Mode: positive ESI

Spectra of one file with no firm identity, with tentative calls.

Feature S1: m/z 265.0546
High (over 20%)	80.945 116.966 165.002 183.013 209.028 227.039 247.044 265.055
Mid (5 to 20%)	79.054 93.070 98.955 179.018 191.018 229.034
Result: Mass differences fit H2O to 247.044, 2 H2O to 229.034. By mass alone: 93.070 C7H9+, 79.054 C6H7+.

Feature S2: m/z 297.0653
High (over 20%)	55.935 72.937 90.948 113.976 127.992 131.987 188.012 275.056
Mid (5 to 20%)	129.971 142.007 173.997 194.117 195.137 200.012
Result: Probably not a sample metabolite as such: iron adduct ion, FeC12H19NO4+. (p = 0.77)

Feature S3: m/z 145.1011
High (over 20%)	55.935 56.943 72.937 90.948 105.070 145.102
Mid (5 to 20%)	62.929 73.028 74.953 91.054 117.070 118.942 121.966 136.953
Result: Mass differences fit C2H4 to 117.070. Ion formula probably C11H13+. This spectrum alone may not be enough to confirm it. Much of the strong signal is not assigned to this ion.

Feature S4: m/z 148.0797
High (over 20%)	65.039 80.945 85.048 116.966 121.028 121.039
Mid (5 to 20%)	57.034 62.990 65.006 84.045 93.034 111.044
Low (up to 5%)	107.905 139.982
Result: By mass alone: 57.034 C3H5O+.

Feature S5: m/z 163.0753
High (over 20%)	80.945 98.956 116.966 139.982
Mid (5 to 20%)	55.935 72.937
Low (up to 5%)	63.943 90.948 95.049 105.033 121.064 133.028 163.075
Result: Ion formula probably C10H11O2+. This spectrum alone may not be enough to confirm it. Much of the strong signal is not assigned to this ion.

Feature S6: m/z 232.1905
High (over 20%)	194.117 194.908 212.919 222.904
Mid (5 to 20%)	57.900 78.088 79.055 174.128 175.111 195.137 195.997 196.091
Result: Not annotated.

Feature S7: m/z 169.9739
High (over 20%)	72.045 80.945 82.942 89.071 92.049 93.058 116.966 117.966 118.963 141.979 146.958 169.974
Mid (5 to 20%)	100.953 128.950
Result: Likely inorganic or metal-containing ion. (p = 0.80)

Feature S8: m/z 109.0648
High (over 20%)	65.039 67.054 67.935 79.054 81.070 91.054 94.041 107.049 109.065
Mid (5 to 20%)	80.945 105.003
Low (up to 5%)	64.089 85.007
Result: Mass differences fit H2O to 91.054, CO to 81.070, CH2O to 79.054, C2H2O to 67.054. Fragments: 91.054 C7H7+, 81.070 C6H9+, 79.054 C6H7+, 67.054 C5H7+, 65.039 C5H5+. C7H9O+; most likely C7H8O as [M+H]+. No structure assigned. (p = 0.85).
Candidates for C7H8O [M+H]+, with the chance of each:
- Benzyl alcohol, OCc1ccccc1, p=0.11
- other, p=0.89

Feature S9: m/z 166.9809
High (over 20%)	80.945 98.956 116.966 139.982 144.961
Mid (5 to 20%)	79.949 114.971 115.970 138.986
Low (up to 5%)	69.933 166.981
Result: Likely inorganic or metal-containing ion. (p = 0.65)

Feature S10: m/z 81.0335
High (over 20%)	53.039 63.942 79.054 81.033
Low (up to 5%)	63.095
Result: Mass differences fit CO to 53.039. Ion formula probably C5H5O+. (p = 0.68).
Candidates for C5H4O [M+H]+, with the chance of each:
- cyclopent-2-yn-1-one, O=C1C#CCC1, p=0.20
- cyclobut-2-yne-1-carbaldehyde, O=CC1C#CC1, p=0.04
- bicyclo[2.1.0]pent-2-en-5-one, O=C1C2C=CC12, p=0.04
- other, p=0.72

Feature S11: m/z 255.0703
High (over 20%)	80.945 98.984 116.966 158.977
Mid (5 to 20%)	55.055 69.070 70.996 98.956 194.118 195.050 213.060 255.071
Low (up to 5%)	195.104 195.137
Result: Mass differences fit C2H2O to 213.060. By mass alone: 69.070 C5H9+, 55.055 C4H7+.

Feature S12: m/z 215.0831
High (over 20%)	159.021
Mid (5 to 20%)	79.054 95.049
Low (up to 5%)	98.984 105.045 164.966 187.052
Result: Mass differences fit C4H8 to 159.021. By mass alone: 95.049 C6H7O+, 79.054 C6H7+. Formula candidates: C10H16O3P+, score 0.24.

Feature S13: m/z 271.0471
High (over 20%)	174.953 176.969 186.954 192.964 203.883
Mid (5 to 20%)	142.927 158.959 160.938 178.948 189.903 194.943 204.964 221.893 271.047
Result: Likely inorganic or metal-containing ion. (p = 0.65)

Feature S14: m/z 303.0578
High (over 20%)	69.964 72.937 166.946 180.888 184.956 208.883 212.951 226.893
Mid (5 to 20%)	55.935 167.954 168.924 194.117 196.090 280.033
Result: Likely inorganic or metal-containing ion. (p = 0.80)

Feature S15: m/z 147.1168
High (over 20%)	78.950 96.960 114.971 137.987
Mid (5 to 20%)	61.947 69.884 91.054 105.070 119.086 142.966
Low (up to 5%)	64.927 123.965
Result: Mass differences fit C4H8 to 91.054. Ion formula probably C11H15+. This spectrum alone may not be enough to confirm it. Much of the strong signal is not assigned to this ion.
